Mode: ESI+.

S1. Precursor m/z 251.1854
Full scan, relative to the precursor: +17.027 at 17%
mz[57.0343] = 73 [C3H5O+]
mz[59.0500] = 999 [C3H7O+]
mz[70.0491] = 37
mz[72.0814] = 69
mz[86.0970] = 33
mz[98.9846] = 175
mz[102.1282] = 38
mz[117.0912] = 115 [C6H13O2+]
mz[209.1647] = 100
Tentatively Tetrapropylene glycol, CC(O)COC(C)COC(C)COC(C)CO or a related isomer (C12H26O5, [M+H]+). Class: Organooxygen compounds. (p = 0.51). Observed at 31.1 min. Collision energy 30.
Structure candidates for C12H26O5 [M+H]+, most likely first: Tetrapropylene glycol, CC(O)COC(C)COC(C)COC(C)CO (0.32) | CC(O)COCC(C)OC(C)COCC(C)O (0.07) | 1-[2-[2-(2-hydroxypropoxy)propoxy]propoxy]propan-2-ol, CC(O)COCC(C)OCC(C)OCC(C)O (0.06) | 3-[3-[3-(3-hydroxypropoxy)propoxy]propoxy]propan-1-ol, OCCCOCCCOCCCOCCCO (0.04) | none of these (0.51)

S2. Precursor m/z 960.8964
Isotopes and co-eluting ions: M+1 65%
mz[74.0971] = 47
mz[85.1018] = 104 [C6H13+]
mz[88.1127] = 46
mz[102.1282] = 999
Best ion formula, uncertain: C61H118NO6+. (p = 0.59). Observed at 31.1 min. Collision energy 30.

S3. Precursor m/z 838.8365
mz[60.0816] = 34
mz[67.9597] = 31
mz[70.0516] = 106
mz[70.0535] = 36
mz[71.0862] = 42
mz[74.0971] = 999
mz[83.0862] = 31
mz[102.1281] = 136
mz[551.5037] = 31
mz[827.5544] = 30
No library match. Formula: undetermined. Fragments with one fitting formula: 102.1281 C6H16N+, 74.0971 C4H12N+. Observed at 31.1 min. Collision energy 30.

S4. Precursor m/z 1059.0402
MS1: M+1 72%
mz[81.0705] = 282 [C6H9+]
mz[83.0862] = 986 [C6H11+]
mz[85.1018] = 659 [C6H13+]
mz[88.1126] = 367
mz[95.0861] = 410 [C7H11+]
mz[97.1016] = 999 [C7H13+]
mz[102.1282] = 408
mz[109.1016] = 367 [C8H13+]
mz[111.1172] = 701 [C8H15+]
mz[123.1170] = 119 [C9H15+]
mz[125.1327] = 129 [C9H17+]
mz[155.0704] = 71 [C8H11O3+]
mz[689.6456] = 80 [C45H85O4+]
mz[785.7703] = 74
Best ion formula, uncertain: C69H136NO5+. (p = 0.72). Observed at 31.1 min. Collision energy 30.

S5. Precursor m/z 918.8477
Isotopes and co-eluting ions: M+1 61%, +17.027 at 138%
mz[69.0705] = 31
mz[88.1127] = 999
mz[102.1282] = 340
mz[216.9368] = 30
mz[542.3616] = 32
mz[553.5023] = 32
Best ion formula, uncertain: C58H112NO6+. A better scan would help confirm this. (p = 0.82). Observed at 31.1 min. Collision energy 30.

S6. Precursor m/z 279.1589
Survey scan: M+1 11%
mz[57.0707] = 83 [C4H9+]
mz[149.0234] = 999 [C8H5O3+]
C16H23O4+; most likely C16H22O4 as [M+H]+. No structure assigned. Class: Benzene and substituted derivatives. (p = 0.98). Observed at 31.1 min. Collision energy 30.
Structure candidates for C16H22O4 [M+H]+, most likely first: Dibutyl phthalate, CCCCOC(=O)c1ccccc1C(=O)OCCCC (0.30) | Diisobutyl phthalate, CC(C)COC(=O)c1ccccc1C(=O)OCC(C)C (0.11) | none of these (0.59)

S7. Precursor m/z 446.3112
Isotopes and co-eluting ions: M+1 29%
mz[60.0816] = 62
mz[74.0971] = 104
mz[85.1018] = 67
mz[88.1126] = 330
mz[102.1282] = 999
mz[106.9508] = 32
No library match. Formula candidates: C23H44NO7+ (score 0.90, explains 90%). Under C23H44NO7+: peaks explained: 102.1282 C6H16N+, 88.1126 C5H14N+, 85.1018 C6H13+, 74.0971 C4H12N+, 60.0816 C3H10N+. Observed at 31.0 min. Collision energy 30.

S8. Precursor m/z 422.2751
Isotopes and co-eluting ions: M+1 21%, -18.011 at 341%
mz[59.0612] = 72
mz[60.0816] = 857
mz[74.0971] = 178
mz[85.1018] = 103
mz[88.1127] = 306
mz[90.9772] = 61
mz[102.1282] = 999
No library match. Formula: undetermined. Fragments with one fitting formula: 102.1282 C6H16N+, 88.1127 C5H14N+, 85.1018 C6H13+, 74.0971 C4H12N+, 59.0612 C2H7N2+. Observed at 31.1 min. Collision energy 30.

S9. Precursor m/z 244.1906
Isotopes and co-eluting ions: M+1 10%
mz[72.0451] = 44 [C3H6NO+]
mz[83.0862] = 23 [C6H11+]
mz[90.9772] = 92
mz[107.9672] = 261
mz[123.0807] = 20 [C8H11O+]
mz[126.1279] = 86 [C8H16N+]
mz[163.1481] = 27 [C12H19+]
mz[180.1747] = 35 [C12H22N+]
mz[184.1696] = 105 [C11H22NO+]
mz[198.1853] = 125 [C12H24NO+]
mz[216.1959] = 105 [C12H26NO2+]
mz[226.1800] = 83 [C13H24NO2+]
mz[226.2166] = 20
mz[244.1907] = 999 [C13H26NO3+ precursor]
The ion is C13H26NO3+. (p = 0.99). Observed at 31.1 min. Collision energy 30.

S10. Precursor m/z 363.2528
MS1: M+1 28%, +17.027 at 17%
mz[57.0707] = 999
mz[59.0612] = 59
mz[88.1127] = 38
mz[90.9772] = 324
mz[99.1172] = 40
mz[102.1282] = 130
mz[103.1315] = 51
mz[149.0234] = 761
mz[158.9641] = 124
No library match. Formula: undetermined. Fragments with one fitting formula: 102.1282 C6H16N+, 59.0612 C2H7N2+. Observed at 31.1 min. Collision energy 30.

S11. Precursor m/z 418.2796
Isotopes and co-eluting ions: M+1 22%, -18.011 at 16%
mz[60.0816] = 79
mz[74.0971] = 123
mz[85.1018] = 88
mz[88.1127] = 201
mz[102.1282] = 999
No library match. Formula candidates: C21H40NO7+ (score 0.89, explains 93%). Under C21H40NO7+: fragment formulas: 102.1282 C6H16N+, 88.1127 C5H14N+, 85.1018 C6H13+, 74.0971 C4H12N+, 60.0816 C3H10N+. Observed at 31.0 min. Collision energy 30.

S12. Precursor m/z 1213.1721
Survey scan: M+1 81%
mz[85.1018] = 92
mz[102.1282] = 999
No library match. Formula: undetermined. Fragments with one fitting formula: 102.1282 C6H16N+, 85.1018 C6H13+. Observed at 31.1 min. Collision energy 30.

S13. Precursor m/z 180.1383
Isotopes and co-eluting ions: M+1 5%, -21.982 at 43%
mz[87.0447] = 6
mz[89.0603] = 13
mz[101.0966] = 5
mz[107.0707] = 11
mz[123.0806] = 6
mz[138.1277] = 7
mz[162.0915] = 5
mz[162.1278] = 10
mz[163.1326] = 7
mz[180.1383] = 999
Best ion formula, uncertain: C11H18NO+. Observed at 31.1 min. Collision energy 30.

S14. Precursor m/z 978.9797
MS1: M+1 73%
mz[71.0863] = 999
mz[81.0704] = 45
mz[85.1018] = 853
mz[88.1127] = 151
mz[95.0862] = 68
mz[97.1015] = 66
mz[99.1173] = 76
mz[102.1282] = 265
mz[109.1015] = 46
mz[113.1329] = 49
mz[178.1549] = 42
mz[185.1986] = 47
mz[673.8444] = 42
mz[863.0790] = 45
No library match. Formula: undetermined. Fragments with one fitting formula: 102.1282 C6H16N+, 99.1173 C7H15+, 97.1015 C7H13+, 95.0862 C7H11+, 88.1127 C5H14N+, 85.1018 C6H13+, 71.0863 C5H11+. Observed at 31.1 min. Collision energy 30.

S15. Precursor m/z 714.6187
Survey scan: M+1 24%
mz[62.9963] = 195
mz[74.0971] = 294
mz[88.1127] = 294
mz[97.1019] = 204 [C7H13+]
mz[102.1281] = 791
mz[147.1170] = 296 [C11H15+]
mz[161.1328] = 745 [C12H17+]
mz[270.8964] = 210
mz[369.3505] = 999 [C27H45+]
mz[371.6842] = 196
mz[520.7086] = 205
mz[557.1700] = 262
mz[570.4230] = 214
mz[578.3254] = 210
Best ion formula, uncertain: C49H80NO2+. Class: Steroids and steroid derivatives. (p = 0.76). Observed at 31.1 min. Collision energy 30.

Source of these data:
Organism or sample type: Homo sapiens
Mass spectrometer: Thermo Q Exactive Orbitrap
Sample: strain: MiaPaCa-2; material: pancreatic cancer cells; extract: methanol/MTBE/water lipid extraction (upper MTBE phase); chromatography: Reversed phase; Cadenza CD-C18 HPLC column (3.0 μm) 2.0 mm i.d. x 150 mm length (Imtakt, CD025)
Data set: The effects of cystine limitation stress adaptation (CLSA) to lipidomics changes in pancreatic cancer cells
